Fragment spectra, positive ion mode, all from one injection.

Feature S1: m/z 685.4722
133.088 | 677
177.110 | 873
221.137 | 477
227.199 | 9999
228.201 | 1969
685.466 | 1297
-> Assigned ions: 227.199 C14H27O2+, 221.137 C10H21O5+. Likely CCCCCCCCCCCC(=O)OCCOCCOCCOCCOCCOCCOCCOCCOCCOCCOCCO or a close isomer (C34H68O13, [M+H]+). Estimated probability 0.71. Eluted at 379 s.
Structure candidates for C34H68O13 [M+H]+, most likely first: CCCCCCCCCCCC(=O)OCCOCCOCCOCCOCCOCCOCCOCCOCCOCCOCCO (0.71); none of these (0.29)

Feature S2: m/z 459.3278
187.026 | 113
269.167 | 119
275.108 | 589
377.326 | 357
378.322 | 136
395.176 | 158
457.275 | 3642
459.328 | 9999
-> Ion formula probably C23H48NaO7+. This ion alone may not settle the call. Eluted at 380 s.

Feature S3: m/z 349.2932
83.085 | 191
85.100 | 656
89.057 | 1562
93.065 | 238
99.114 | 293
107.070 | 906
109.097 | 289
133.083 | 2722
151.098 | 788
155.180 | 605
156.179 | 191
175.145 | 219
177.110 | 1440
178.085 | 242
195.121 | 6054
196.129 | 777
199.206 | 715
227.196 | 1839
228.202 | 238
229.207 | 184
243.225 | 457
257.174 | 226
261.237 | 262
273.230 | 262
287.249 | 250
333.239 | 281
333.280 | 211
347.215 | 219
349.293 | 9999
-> Likely formula C19H40O5 ([M+H]+, ion C19H41O5+). A better scan would help confirm this. Estimated probability 0.87. Eluted at 381 s.
Structure candidates for C19H40O5 [M+H]+, most likely first: 2-[2-[2-(2-undecoxyethoxy)ethoxy]ethoxy]ethanol, CCCCCCCCCCCOCCOCCOCCOCCO (0.30); 2-[2-[2-[2-(2-methyldecoxy)ethoxy]ethoxy]ethoxy]ethanol, CCCCCCCCC(C)COCCOCCOCCOCCO (0.05); 2-[2-[2-[2-(3-methyldecoxy)ethoxy]ethoxy]ethoxy]ethanol, CCCCCCCC(C)CCOCCOCCOCCOCCO (0.05); 2-[2-[2-(2-undecan-5-yloxyethoxy)ethoxy]ethoxy]ethanol, CCCCCCC(CCCC)OCCOCCOCCOCCO (0.05); none of these (0.55)

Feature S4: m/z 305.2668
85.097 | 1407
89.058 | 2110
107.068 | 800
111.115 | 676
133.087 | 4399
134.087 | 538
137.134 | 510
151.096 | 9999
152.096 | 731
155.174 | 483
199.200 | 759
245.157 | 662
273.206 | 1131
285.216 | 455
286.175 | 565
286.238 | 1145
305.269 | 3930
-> Likely formula C17H36O4 ([M+H]+, ion C17H37O4+). A better scan would help confirm this. Estimated probability 0.88. Eluted at 381 s.
Structure candidates for C17H36O4 [M+H]+, most likely first: 2-[2-(2-undecoxyethoxy)ethoxy]ethanol, CCCCCCCCCCCOCCOCCOCCO (0.24); 2-[2-[2-(3-methyldecoxy)ethoxy]ethoxy]ethanol, CCCCCCCC(C)CCOCCOCCOCCO (0.04); 2-[2-[2-(2-methyldecoxy)ethoxy]ethoxy]ethanol, CCCCCCCCC(C)COCCOCCOCCO (0.03); 2-[2-(2-undecan-5-yloxyethoxy)ethoxy]ethanol, CCCCCCC(CCCC)OCCOCCOCCO (0.03); none of these (0.66)

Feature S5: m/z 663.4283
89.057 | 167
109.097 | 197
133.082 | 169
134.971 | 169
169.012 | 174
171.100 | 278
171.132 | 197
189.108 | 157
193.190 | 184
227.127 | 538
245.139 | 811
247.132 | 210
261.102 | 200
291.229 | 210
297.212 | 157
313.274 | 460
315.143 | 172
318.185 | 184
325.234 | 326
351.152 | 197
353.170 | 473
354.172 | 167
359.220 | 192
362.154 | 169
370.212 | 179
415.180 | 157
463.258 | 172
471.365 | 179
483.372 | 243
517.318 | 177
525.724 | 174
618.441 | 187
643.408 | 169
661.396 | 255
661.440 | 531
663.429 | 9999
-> Likely CCCCCCCCCCCC(=O)OCCOCCOCCOCCOCCOCCOCCOCCOCCOCCO or a close isomer (C32H64O12, [M+Na]+). This ion alone may not settle the call. Estimated probability 0.72. Eluted at 381 s.

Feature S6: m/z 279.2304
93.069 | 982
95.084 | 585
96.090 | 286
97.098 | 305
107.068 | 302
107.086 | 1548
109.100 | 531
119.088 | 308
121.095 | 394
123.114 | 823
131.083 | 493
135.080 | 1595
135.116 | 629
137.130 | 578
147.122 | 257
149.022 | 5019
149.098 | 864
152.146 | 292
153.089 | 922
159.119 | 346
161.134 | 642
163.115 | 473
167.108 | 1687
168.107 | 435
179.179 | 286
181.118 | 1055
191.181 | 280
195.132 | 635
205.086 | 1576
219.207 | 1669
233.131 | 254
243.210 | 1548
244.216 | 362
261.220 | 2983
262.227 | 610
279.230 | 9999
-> Precursor loses H2O to 261.220, 2 H2O to 243.210. Assigned ions: 261.220 C18H29O+, 167.108 C10H15O2+, 135.080 C9H11O+, 107.086 C8H11+. Composition C18H31O2+; not identified further. Eluted at 381 s.

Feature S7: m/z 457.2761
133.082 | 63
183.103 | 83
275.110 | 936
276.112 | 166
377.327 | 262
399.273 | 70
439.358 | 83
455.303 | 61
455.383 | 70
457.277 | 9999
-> Likely formula C22H42O8 ([M+Na]+, ion C22H42NaO8+). A better scan would help confirm this. Estimated probability 0.83. Eluted at 382 s.
Structure candidates for C22H42O8 [M+Na]+, most likely first: CCCCCCCCCCCC(=O)OCC(O)C1OCC(OCCO)C1OCCO (0.39); Bis[2-(2-butoxyethoxy)ethyl] hexandioate, CCCCOCCOCCOC(=O)CCCCC(=O)OCCOCCOCCCC (0.03); none of these (0.58)

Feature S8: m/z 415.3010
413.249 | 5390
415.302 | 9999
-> Ion formula probably C21H44NaO6+. This ion alone may not settle the call. Eluted at 382 s.

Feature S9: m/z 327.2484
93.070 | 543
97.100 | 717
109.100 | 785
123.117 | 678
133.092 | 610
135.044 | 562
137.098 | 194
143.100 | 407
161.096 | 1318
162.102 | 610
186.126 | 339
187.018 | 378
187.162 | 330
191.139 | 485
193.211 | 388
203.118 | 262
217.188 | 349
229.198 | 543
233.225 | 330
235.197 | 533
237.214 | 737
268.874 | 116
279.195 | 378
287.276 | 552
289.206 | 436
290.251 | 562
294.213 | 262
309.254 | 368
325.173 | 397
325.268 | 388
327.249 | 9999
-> Ion formula probably C17H36NaO4+. This ion alone may not settle the call. Eluted at 382 s.

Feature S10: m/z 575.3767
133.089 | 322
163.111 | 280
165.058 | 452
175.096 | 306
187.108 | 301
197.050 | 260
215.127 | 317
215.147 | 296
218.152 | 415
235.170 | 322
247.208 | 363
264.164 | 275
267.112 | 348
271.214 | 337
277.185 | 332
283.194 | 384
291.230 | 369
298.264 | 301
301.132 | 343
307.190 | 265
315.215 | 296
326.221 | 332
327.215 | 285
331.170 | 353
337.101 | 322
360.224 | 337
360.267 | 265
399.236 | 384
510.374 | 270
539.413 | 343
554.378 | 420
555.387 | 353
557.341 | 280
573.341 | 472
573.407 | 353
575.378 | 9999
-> Composition C28H56NaO10+; not identified further. This ion alone may not settle the call. Eluted at 382 s.

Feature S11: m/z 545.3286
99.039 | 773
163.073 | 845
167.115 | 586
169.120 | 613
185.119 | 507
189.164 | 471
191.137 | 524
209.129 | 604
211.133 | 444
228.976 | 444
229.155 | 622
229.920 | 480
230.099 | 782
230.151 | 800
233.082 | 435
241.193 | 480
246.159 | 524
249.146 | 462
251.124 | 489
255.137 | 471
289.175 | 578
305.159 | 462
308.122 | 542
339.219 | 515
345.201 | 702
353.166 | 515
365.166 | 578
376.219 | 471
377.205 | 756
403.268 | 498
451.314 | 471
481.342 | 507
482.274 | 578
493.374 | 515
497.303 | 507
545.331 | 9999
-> Ion formula probably C26H50NaO10+. A better scan would help confirm this. Eluted at 383 s.

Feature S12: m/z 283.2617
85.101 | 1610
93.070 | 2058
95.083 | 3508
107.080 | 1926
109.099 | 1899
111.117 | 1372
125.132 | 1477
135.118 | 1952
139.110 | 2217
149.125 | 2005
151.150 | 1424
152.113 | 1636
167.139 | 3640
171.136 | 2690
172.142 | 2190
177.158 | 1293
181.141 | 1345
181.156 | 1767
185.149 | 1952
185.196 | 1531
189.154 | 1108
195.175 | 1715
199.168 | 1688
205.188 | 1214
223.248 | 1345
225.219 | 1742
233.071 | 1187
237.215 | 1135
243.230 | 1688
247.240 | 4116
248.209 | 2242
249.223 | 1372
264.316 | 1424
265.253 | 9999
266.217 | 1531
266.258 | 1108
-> Precursor loses 2 H2O to 247.240. Assigned ions: 265.253 C18H33O+, 247.240 C18H31+, 171.136 C10H19O2+, 93.070 C7H9+. A weak lead: FA 18:1, C18H34O2, [M+H]+. Much of the strong signal is not assigned to this ion. Eluted at 384 s.

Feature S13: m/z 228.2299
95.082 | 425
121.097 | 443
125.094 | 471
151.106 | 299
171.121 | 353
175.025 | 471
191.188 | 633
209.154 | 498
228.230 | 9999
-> Composition C14H30NO+; not identified further. A better scan would help confirm this. Eluted at 384 s.

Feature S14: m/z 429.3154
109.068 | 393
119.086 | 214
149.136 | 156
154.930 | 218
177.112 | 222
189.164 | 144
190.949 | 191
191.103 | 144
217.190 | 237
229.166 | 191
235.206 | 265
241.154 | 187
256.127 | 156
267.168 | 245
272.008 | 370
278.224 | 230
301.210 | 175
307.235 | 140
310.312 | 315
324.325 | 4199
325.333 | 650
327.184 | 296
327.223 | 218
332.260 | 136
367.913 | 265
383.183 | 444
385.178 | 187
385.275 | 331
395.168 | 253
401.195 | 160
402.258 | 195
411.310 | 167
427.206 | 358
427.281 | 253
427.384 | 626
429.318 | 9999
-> Ion formula probably C22H46NaO6+. This ion alone may not settle the call. Eluted at 385 s.

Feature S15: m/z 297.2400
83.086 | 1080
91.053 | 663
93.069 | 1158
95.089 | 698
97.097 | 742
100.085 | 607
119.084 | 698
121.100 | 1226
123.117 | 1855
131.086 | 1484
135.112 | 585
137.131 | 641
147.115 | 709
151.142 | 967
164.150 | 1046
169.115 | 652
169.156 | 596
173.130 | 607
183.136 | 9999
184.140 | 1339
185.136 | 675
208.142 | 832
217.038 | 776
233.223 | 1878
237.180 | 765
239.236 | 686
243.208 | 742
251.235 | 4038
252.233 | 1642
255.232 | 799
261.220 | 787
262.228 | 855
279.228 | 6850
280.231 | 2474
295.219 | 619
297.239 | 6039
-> Precursor loses H2O to 279.228, CH2O2 to 251.235, CH2O2 + H2O to 233.223. Small ions: 83.086 C6H11+. No formula scored well. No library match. Eluted at 386 s.

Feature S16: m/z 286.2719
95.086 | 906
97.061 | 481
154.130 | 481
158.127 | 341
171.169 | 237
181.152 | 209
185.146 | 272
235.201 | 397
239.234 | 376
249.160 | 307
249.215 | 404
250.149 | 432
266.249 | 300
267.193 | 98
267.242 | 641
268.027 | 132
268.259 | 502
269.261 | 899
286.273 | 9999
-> Ion formula probably C17H36NO2+. A better scan would help confirm this. Eluted at 386 s.

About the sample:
Source: Homo sapiens
Acquired on: maXis
Preparation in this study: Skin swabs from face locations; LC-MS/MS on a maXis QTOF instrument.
Time: day 1, 0 hours after first use
Material: facial skin swab
Treatment: Colgate facial cleanser
Project: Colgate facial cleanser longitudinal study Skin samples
